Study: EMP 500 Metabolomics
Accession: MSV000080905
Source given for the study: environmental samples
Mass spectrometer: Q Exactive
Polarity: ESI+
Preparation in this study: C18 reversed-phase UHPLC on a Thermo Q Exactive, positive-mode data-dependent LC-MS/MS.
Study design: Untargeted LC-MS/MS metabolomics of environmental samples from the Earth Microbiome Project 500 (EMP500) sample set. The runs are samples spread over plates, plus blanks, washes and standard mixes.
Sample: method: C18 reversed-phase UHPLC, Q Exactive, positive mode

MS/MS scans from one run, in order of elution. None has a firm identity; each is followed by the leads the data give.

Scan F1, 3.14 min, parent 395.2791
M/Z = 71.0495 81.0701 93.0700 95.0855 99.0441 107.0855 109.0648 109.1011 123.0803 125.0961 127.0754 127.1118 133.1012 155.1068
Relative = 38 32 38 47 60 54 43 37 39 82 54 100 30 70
assignment = [C4H7O+] [C6H9+] [C7H9+] [C7H11+] [C5H7O2+] [C8H11+] [C7H9O+] [C8H13+] [C8H11O+] [C8H13O+] [C7H11O2+] [C8H15O+] [C10H13+] [C9H15O2+]
Ion C23H39O5+, likely [M+H]+ of C23H38O5; structure open. (p = 0.88)

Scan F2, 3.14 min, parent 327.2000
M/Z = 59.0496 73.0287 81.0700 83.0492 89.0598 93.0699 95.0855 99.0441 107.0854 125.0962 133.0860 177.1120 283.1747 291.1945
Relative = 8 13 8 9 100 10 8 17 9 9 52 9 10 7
assignment = [C3H7O+] [C3H5O2+] [C6H9+] [C5H7O+] [C4H9O2+] [C7H9+] [C7H11+] [C5H7O2+] [C8H11+] [C8H13O+] [C6H13O3+] [C8H17O4+] [C12H27O7+ loss of C2H4O] -
Tentatively heptaethylene glycol, OCCOCCOCCOCCOCCOCCOCCO (C14H30O8, [M+H]+). (p = 0.58).
Structure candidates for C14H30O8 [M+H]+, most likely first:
  heptaethylene glycol, OCCOCCOCCOCCOCCOCCOCCO: 58%
  other: 42%

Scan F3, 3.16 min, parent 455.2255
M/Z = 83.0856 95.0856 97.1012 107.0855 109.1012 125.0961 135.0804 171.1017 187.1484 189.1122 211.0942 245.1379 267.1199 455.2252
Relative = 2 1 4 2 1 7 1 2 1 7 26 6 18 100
assignment = [C6H11+] [C7H11+] [C7H13+] [C8H11+] [C8H13+] [C8H13O+] [C9H11O+] [C9H15O3+] [C14H19+] [C9H17O4+] [C9H16NaO4+] [C12H21O5+] [C12H20NaO5+] [precursor]
Tentative composition C21H36NaO9+.

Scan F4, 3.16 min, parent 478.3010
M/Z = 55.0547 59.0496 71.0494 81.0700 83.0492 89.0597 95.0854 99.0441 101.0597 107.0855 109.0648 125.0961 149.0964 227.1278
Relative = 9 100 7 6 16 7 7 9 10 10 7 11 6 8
assignment = [C4H7+] [C3H7O+] [C4H7O+] [C6H9+] [C5H7O+] [C4H9O2+] [C7H11+] [C5H7O2+] [C5H9O2+] [C8H11+] [C7H9O+] [C8H13O+] [C10H13O+] [C12H19O4+]
Ion C23H44NO9+, likely [M+NH4]+ of C23H40O9; structure open. (p = 0.87)

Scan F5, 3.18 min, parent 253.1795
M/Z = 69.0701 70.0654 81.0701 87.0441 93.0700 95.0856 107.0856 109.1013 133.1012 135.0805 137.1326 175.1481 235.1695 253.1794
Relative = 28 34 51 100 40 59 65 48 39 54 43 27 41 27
Mass differences fit H2O to 235.1695. Fragments with one fitting formula: 137.1326 C10H17+, 133.1012 C10H13+, 109.1013 C8H13+, 107.0856 C8H11+, 95.0856 C7H11+, 93.0700 C7H9+, 87.0441 C4H7O2+, 81.0701 C6H9+, 69.0701 C5H9+.

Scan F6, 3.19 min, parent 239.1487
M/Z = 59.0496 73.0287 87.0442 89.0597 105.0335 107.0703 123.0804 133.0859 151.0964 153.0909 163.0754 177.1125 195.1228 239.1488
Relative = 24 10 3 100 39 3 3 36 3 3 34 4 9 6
assignment = [C3H7O+] [C3H5O2+] - [C4H9O2+] [C7H5O+] - - [C6H13O3+] - - - [C8H17O4+ loss of C2H6O2] [C8H19O5+ loss of C2H4O] [precursor]
[M+H]+ of C10H22O6; probably pentaethylene glycol, OCCOCCOCCOCCOCCO or a near isomer. (p = 0.73).
Structure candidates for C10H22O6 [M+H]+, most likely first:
  pentaethylene glycol, OCCOCCOCCOCCOCCO: 33%
  other: 67%

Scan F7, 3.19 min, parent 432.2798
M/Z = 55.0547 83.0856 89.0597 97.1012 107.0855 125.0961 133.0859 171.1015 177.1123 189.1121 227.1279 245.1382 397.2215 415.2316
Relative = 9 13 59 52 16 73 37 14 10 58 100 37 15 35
assignment = [C4H7+] [C6H11+] [C4H9O2+] [C7H13+] [C8H11+] [C8H13O+] [C6H13O3+] [C9H15O3+] [C8H17O4+] [C9H17O4+] [C12H19O4+] - - -
[M+NH4]+ of C18H38O10; probably Nonaethylene glycol, OCCOCCOCCOCCOCCOCCOCCOCCOCCO or a near isomer. (p = 0.77).
Structure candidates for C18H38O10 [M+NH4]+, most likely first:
  Nonaethylene glycol, OCCOCCOCCOCCOCCOCCOCCOCCOCCO: 47%
  other: 53%

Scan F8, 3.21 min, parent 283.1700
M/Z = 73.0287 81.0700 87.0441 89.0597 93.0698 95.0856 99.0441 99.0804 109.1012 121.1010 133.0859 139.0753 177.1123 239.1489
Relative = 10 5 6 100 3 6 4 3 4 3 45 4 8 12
Fragments with one fitting formula: 95.0856 C7H11+, 89.0597 C4H9O2+, 87.0441 C4H7O2+, 81.0700 C6H9+, 73.0287 C3H5O2+. Possible markers: 89.0597 (polyethylene glycol unit).

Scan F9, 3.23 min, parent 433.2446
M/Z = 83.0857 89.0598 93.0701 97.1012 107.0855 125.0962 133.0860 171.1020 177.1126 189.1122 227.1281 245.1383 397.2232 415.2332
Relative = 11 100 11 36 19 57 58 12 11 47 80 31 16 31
assignment = [C6H11+] [C4H9O2+] [C7H9+] [C7H13+] [C8H11+] [C8H13O+] [C6H13O3+] [C9H15O3+] [C8H17O4+] [C9H17O4+] [C12H19O4+] [C12H21O5+] [C21H33O7+ loss of 2 H2O] [C21H35O8+ loss of H2O]
Tentative composition C21H37O9+.

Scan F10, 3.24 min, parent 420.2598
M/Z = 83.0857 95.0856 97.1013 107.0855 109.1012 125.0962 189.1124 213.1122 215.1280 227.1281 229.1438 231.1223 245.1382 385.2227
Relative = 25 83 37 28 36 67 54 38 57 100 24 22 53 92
assignment = [C6H11+] [C7H11+] [C7H13+] [C8H11+] [C8H13+] [C8H13O+] [C9H17O4+] [C11H17O4+] [C11H19O4+] [C12H19O4+] [C12H21O4+] [C11H19O5+] [C12H21O5+] [C20H33O7+ loss of H2O + NH3]
Tentative composition C20H38NO8+.

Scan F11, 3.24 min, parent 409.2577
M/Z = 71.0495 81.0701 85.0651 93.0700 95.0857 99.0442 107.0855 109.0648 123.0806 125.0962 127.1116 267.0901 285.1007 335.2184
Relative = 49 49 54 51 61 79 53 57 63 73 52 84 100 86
Fragments with one fitting formula: 125.0962 C8H13O+, 123.0806 C8H11O+, 107.0855 C8H11+, 99.0442 C5H7O2+, 95.0857 C7H11+, 93.0700 C7H9+, 85.0651 C5H9O+, 81.0701 C6H9+, 71.0495 C4H7O+.

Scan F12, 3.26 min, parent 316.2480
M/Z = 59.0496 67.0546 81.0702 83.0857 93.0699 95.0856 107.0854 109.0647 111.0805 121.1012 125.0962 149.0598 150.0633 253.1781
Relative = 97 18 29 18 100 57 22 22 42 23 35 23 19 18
assignment = [C3H7O+] [C5H7+] [C6H9+] [C6H11+] [C7H9+] [C7H11+] [C8H11+] [C7H9O+] [C7H11O+] [C9H13+] [C8H13O+] [C9H9O2+] - -
Ion C17H34NO4+, likely [M+NH4]+ of C17H30O4; structure open. (p = 0.82)

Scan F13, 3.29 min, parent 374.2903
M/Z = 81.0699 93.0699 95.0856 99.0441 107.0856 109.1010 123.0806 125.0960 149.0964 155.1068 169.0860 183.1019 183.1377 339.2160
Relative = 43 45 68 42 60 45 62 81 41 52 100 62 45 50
assignment = [C6H9+] [C7H9+] [C7H11+] [C5H7O2+] [C8H11+] [C8H13+] [C8H11O+] [C8H13O+] [C10H13O+] [C9H15O2+] [C9H13O3+] [C10H15O3+] [C11H19O2+] -
Ion C20H40NO5+, likely [M+NH4]+ of C20H36O5; structure open. (p = 0.76)

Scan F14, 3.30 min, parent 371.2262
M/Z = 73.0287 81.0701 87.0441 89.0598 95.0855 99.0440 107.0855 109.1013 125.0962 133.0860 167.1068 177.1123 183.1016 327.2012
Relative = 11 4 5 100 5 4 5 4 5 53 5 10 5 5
assignment = [C3H5O2+] [C6H9+] [C4H7O2+] [C4H9O2+] [C7H11+] [C5H7O2+] [C8H11+] [C8H13+] [C8H13O+] [C6H13O3+] [C10H15O2+] [C8H17O4+] [C10H15O3+] [C14H31O8+ loss of C2H4O]
Tentatively Octaethylene glycol, OCCOCCOCCOCCOCCOCCOCCOCCO (C16H34O9, [M+H]+). (p = 0.63).
Structure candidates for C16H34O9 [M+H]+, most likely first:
  Octaethylene glycol, OCCOCCOCCOCCOCCOCCOCCOCCO: 63%
  other: 37%

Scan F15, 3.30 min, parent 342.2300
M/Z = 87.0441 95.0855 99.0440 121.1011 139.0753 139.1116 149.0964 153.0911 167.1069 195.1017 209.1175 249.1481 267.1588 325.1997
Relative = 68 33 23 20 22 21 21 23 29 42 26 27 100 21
Fragments with one fitting formula: 149.0964 C10H13O+, 121.1011 C9H13+, 95.0855 C7H11+, 87.0441 C4H7O2+.
